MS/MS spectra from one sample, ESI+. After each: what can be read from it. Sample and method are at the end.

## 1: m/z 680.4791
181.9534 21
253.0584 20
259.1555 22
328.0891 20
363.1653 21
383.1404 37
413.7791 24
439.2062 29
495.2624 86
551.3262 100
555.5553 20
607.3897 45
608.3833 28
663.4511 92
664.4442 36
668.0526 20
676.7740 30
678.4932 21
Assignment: Best ion formula, uncertain: C42H67NO4P+. Retention time: 549 s.

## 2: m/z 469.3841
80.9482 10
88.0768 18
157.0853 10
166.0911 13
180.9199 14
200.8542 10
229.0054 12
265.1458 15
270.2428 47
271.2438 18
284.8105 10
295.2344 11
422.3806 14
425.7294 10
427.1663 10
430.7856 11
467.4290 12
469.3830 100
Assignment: Composition C26H54NaO5+; not identified further. Another ion of the same compound would help confirm this. Some main peaks are unassigned, so the spectrum may be mixed. Retention time: 537 s.

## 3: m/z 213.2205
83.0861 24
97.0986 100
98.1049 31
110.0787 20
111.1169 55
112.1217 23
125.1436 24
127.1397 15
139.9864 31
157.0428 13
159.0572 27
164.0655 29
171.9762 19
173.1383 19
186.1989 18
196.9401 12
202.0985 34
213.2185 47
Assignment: Fragments with one fitting formula: 111.1169 C8H15+, 83.0861 C6H11+. Retention time: 517 s.

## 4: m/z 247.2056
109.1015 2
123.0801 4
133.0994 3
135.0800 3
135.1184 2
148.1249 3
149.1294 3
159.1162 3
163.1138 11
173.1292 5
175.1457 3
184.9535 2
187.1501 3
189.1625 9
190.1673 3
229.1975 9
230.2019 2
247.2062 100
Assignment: Composition C17H27O+; not identified further. Retention time: 528 s.

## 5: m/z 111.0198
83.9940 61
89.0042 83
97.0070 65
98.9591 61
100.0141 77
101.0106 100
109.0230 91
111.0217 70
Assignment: Best ion formula, uncertain: C2H8O3P+. A better scan would help confirm this. Some main peaks are unassigned, so the spectrum may be mixed. Retention time: 573 s.

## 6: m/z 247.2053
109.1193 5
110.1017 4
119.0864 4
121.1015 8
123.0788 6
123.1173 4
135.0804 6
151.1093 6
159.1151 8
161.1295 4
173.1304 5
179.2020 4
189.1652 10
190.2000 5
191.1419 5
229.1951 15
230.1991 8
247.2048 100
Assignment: Composition C17H27O+; not identified further. Retention time: 527 s.

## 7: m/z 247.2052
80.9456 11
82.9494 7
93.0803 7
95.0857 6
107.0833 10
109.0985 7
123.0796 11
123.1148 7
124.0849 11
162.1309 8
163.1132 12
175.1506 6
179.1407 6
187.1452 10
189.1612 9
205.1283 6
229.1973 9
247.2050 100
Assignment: Composition C17H27O+; not identified further. Retention time: 560 s.

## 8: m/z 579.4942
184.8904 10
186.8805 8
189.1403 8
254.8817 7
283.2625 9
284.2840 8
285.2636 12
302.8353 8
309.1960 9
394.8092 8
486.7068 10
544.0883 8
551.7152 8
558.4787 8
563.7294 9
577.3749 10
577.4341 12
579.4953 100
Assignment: Best ion formula, uncertain: C36H67O5+. A better scan would help confirm this. Retention time: 562 s.

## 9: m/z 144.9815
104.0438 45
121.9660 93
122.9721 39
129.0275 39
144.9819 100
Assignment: Likely inorganic or metal-containing ion. A better scan would help confirm this. Estimated probability 0.65. Retention time: 537 s.

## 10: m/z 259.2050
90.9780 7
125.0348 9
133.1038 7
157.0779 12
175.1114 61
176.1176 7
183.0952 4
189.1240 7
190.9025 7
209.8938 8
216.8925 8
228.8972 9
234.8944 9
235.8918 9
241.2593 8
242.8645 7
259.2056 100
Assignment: [M+H]+ of C18H26O; a weak lead is Tonalide, CC(=O)c1cc2c(cc1C)C(C)(C)C(C)CC2(C)C or something close to it. Retention time: 551 s.

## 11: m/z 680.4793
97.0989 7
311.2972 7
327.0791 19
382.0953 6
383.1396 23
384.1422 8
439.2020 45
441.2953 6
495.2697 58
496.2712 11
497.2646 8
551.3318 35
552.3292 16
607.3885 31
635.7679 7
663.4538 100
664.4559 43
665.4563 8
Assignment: Likely Tris(2,4-di-tert-butylphenyl)phosphate, CC(C)(C)c1ccc(OP(=O)(Oc2ccc(C(C)(C)C)cc2C(C)(C)C)Oc2ccc(C(C)(C)C)cc2C(C)(C)C)c(C(C)(C)C)c1 (C42H63O4P, [M+NH4]+). Class: Organic phosphoric acids and derivatives. Estimated probability 0.75. Retention time: 552 s.
Peak formulas, by exact mass: 383.1396 C22H24O4P+; 439.2020 C26H32O4P+; 495.2697 C30H40O4P+ (loss of C12H27N); 551.3318 C34H48O4P+ (loss of C8H19N); 607.3885 C38H56O4P+ (loss of C4H11N); 663.4538 C42H64O4P+ (loss of NH3)
Chance of each structure for C42H63O4P [M+NH4]+: 75% Tris(2,4-di-tert-butylphenyl)phosphate, CC(C)(C)c1ccc(OP(=O)(Oc2ccc(C(C)(C)C)cc2C(C)(C)C)Oc2ccc(C(C)(C)C)cc2C(C)(C)C)c(C(C)(C)C)c1; 25% not listed

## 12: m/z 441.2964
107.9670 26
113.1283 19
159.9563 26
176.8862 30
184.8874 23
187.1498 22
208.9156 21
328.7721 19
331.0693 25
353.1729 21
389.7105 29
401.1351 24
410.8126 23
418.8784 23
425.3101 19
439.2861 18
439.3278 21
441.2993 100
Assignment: Best ion formula, uncertain: C26H42NaO4+. Another ion of the same compound would help confirm this. Some main peaks are unassigned, so the spectrum may be mixed. Retention time: 543 s.

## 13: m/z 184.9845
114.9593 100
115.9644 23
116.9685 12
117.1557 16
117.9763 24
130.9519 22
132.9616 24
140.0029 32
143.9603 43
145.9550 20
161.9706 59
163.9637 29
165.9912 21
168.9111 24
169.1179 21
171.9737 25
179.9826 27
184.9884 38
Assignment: Likely inorganic or metal-containing ion. A better scan would help confirm this. Estimated probability 0.75. Retention time: 550 s.

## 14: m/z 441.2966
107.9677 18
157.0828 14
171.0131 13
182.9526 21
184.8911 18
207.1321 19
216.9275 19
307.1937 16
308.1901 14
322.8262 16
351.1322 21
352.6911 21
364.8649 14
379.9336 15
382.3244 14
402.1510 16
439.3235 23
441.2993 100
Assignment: Best ion formula, uncertain: C26H42NaO4+. Another ion of the same compound would help confirm this. Some main peaks are unassigned, so the spectrum may be mixed. Retention time: 546 s.

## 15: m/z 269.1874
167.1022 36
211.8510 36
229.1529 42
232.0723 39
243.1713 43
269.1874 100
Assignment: Composition C17H26NaO+; not identified further. Another ion of the same compound would help confirm this. Retention time: 531 s.

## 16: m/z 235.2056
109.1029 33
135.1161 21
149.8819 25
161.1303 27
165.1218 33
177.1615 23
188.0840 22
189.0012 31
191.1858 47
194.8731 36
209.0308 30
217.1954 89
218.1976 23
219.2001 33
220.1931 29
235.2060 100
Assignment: Best ion formula, uncertain: C16H27O+. Some main peaks are unassigned, so the spectrum may be mixed. Retention time: 529 s.

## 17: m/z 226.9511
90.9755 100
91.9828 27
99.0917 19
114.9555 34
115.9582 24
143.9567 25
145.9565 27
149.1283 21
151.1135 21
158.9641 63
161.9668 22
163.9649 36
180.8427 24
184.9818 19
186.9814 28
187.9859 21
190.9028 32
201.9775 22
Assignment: Likely inorganic or metal-containing ion. A better scan would help confirm this. Estimated probability 0.78. Retention time: 582 s.

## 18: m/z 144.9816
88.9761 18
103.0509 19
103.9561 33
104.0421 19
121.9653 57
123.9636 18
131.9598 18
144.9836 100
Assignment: Reads as iron adduct ion (FeC3H7NO2+). A better scan would help confirm this. Estimated probability 0.93. Retention time: 589 s.

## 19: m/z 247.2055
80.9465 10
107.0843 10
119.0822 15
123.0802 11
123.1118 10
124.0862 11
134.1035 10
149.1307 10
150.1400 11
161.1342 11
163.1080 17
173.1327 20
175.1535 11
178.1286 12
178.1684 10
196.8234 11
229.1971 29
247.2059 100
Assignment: Composition C17H27O+; not identified further. Retention time: 565 s.

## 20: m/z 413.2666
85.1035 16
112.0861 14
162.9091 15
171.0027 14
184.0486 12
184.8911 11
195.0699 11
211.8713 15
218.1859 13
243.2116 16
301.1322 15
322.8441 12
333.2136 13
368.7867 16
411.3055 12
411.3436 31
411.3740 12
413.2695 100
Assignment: Composition C24H38NaO4+; not identified further. A better scan would help confirm this. Some main peaks are unassigned, so the spectrum may be mixed. Retention time: 522 s.

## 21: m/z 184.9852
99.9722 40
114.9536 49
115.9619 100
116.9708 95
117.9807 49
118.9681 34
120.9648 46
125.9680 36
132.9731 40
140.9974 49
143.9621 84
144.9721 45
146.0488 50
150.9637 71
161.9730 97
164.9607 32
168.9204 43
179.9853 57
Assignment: Likely inorganic or metal-containing ion. A better scan would help confirm this. Estimated probability 0.78. Retention time: 551 s.

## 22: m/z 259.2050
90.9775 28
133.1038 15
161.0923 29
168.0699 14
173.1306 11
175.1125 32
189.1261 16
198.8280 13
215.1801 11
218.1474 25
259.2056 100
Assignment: Tentatively Tonalide, CC(=O)c1cc2c(cc1C)C(C)(C)C(C)CC2(C)C (C18H26O, [M+H]+). Retention time: 585 s.

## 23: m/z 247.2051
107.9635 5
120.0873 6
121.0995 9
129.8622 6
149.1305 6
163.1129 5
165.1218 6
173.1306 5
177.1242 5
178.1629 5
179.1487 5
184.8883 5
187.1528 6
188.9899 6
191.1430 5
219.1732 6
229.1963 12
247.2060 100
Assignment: Best ion formula, uncertain: C17H27O+. Retention time: 562 s.

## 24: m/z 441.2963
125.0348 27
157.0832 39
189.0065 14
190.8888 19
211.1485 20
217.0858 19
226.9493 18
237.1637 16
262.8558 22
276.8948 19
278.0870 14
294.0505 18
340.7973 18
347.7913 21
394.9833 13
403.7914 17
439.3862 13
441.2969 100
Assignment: Composition C26H42NaO4+; not identified further. Another ion of the same compound would help confirm this. Retention time: 547 s.

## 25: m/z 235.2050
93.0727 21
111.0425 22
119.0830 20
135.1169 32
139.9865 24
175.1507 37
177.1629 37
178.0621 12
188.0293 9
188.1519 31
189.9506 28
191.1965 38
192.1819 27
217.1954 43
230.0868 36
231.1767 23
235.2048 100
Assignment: Losses from the precursor: H2O to 217.1954. Fragments with one fitting formula: 135.1169 C10H15+. Retention time: 527 s.

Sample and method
Study organism: Homo sapiens
MS platform: maXis
Preparation in this study: Products extracted in 50:50 ethanol/water, dried, resuspended with internal standards (fluconazole, amitriptyline); UPLC C18 column, maXis Q-TOF, positive ESI, data-dependent MS/MS, m/z 80-2000.
Sample metadata: material: personal beauty product; method: UPLC-Q-TOF maXis positive mode
Project: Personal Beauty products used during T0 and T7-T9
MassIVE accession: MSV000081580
